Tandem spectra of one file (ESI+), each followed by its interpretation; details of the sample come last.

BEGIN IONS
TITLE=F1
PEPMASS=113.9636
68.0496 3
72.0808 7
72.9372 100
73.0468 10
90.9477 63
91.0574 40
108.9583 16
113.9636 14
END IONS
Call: Likely iron adduct ion: FeC2H4NO+. RT = 5.9 min

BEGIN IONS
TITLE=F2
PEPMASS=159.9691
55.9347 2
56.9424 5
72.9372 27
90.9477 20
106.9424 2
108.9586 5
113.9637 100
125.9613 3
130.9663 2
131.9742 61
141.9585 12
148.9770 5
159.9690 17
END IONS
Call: Reads as inorganic or metal-containing ion. RT = 5.9 min

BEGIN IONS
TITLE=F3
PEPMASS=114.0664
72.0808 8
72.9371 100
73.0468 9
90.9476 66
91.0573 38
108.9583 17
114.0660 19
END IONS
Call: Best ion formula, uncertain: C4H8N3O+. The call may need more than this one scan. Much of the strong signal is not assigned to this ion. RT = 5.9 min

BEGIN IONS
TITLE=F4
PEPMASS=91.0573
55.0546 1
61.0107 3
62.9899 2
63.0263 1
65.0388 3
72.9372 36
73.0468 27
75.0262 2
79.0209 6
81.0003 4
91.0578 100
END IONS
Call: Mass differences fit H2O to 73.0468. No formula scored well. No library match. RT = 5.9 min

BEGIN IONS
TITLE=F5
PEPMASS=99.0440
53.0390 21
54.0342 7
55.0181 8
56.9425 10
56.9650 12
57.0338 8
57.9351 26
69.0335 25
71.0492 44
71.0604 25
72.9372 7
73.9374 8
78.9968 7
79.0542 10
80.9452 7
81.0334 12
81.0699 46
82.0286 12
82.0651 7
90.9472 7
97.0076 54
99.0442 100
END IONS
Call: The ion is C5H7O2+. RT = 5.9 min

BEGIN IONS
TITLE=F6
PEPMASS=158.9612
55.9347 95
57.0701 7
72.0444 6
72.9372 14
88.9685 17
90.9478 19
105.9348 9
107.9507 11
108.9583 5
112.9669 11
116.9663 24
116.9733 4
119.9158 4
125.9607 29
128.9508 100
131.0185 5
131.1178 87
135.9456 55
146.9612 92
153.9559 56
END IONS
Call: Reads as inorganic or metal-containing ion. RT = 6.0 min

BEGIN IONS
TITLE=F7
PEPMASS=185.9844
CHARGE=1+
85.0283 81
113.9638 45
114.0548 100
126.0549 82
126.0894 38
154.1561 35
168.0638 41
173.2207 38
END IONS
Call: Likely iron adduct ion: FeC5H8NO3+. This scan alone may not settle the call. RT = 6.0 min

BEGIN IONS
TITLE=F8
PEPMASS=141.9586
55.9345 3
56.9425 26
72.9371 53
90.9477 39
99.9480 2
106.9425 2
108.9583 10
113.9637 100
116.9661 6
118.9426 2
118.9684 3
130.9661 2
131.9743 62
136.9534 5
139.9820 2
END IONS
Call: Reads as inorganic or metal-containing ion. RT = 6.0 min

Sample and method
Organism: Homo sapiens
Method: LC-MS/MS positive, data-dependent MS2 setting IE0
Material: serum (reference material SRM 971)
Data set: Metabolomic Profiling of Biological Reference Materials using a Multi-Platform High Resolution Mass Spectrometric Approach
Keywords: Metabolomics, Biofluid
